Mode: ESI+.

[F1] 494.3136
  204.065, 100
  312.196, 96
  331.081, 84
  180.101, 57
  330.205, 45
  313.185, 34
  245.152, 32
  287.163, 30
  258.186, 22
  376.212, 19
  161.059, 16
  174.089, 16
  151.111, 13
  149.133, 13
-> C27H44NO7+; most likely C27H43NO7 as [M+H]+. No structure assigned. This scan alone may not settle the call. Elutes at 4.7 min.
Annotated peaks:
149.133 C11H17+
151.111 C10H15O+
161.059 C10H9O2+
174.089 C11H12NO+
180.101 C10H14NO2+
204.065 C11H10NO3+
245.152 C16H21O2+
258.186 C17H24NO+
287.163 C18H23O3+
330.205 C20H28NO3+
376.212 C21H30NO5+

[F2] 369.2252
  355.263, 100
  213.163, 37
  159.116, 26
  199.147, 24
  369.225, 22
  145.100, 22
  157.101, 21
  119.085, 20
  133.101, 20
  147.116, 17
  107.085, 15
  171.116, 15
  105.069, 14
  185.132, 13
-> Tentative composition C20H33O6+. This ion alone may not settle the call. Elutes at 4.7 min.
Annotated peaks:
105.069 C8H9+
107.085 C8H11+
119.085 C9H11+
133.101 C10H13+
145.100 C11H13+
147.116 C11H15+
157.101 C12H13+
159.116 C12H15+
171.116 C13H15+
185.132 C14H17+
199.147 C15H19+
369.225 C20H33O6+ (precursor)

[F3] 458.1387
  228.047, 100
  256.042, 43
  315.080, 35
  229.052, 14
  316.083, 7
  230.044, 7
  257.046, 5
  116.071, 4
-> Tentative formulas, best first: C22H24N3O6S+ (score 0.12, explains 94%). Elutes at 4.6 min.

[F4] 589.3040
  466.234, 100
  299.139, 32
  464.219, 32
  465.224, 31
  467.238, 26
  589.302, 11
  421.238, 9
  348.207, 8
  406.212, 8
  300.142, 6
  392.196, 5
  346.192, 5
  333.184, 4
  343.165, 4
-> C33H41N4O6+; most likely C33H40N4O6 as [M+H]+. No structure assigned. Likely class: Tetrapyrroles and derivatives. Elutes at 4.8 min.
Annotated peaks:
333.184 C23H25O2+
348.207 C22H26N3O+
465.224 C28H33O6+
589.302 C33H41N4O6+ (precursor)
Structure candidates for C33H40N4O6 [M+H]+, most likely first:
13% CC=C1C(=CC2=NC(=Cc3[nH]c(CC4NC(=O)C(CC)=C4C)c(C)c3CCC(=O)O)C(CCC(=O)O)=C2C)NC(=O)C1C (in silico)
87% none of these

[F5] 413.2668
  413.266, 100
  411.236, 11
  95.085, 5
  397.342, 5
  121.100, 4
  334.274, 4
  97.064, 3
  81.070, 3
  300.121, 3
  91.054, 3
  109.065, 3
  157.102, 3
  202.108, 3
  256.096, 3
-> By mass alone: 91.054 C7H7+, 81.070 C6H9+. Elutes at 4.7 min.

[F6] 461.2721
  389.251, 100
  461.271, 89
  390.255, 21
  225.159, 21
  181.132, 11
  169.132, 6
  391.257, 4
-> C21H42NaO9+; most likely C21H42O9 as [M+Na]+. No structure assigned. This scan alone may not settle the call. Elutes at 4.7 min.
Structure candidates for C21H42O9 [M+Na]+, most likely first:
35% CCCCCCOCCOCCOCCOCCOCCOCCOCCC(=O)O
15% CC(O)COC(C)COC(C)COC(C)COC(C)COC(C)COCCC(=O)O
50% none of these

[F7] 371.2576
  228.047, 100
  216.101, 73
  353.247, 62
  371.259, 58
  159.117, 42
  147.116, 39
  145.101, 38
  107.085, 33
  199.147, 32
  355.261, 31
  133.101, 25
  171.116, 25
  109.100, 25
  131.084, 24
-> C24H35O3+; most likely C24H38O5 as [M+H-2H2O]+. No structure assigned. Likely class: Steroids and steroid derivatives. Elutes at 4.6 min.
Annotated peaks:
107.085 C8H11+
109.100 C8H13+
131.084 C10H11+
133.101 C10H13+
145.101 C11H13+
147.116 C11H15+
159.117 C12H15+
171.116 C13H15+
199.147 C15H19+
353.247 C24H33O2+ (loss of H2O)
371.259 C24H35O3+ (precursor)
Structure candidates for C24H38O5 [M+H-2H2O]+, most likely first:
13% 3-Dehydrocholic acid, CC(CCC(=O)O)C1CCC2C3C(O)CC4CC(=O)CCC4(C)C3CC(O)C12C
4% CC(CCC(=O)O)C1CCC2C3C(O)CC4CC(O)CCC4(C)C3C(=O)CC12C
83% none of these

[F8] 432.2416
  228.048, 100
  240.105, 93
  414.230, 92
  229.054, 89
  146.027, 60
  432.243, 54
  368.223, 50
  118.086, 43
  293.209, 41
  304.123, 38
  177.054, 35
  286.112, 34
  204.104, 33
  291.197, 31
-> Tentative composition C21H38NO6S+. This scan alone may not settle the call. Elutes at 4.5 min.
Annotated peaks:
118.086 C5H12NO2+
146.027 C5H8NO2S+
177.054 C10H9O3+
204.104 C9H18NO2S+
229.054 C10H13O4S+
240.105 C12H18NO2S+
286.112 C13H20NO4S+
293.209 C18H29O3+
304.123 C13H22NO5S+
368.223 C20H34NO3S+ (loss of CH2O2 + H2O)
414.230 C21H36NO5S+ (loss of H2O)
432.243 C21H38NO6S+ (precursor)

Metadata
Sample origin: Mus musculus
Instrument: maXis
Preparation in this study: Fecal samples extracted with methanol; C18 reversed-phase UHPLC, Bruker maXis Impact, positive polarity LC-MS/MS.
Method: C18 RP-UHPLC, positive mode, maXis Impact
Material: feces
Extract: methanol
Dataset: SEED Mouse Fecal
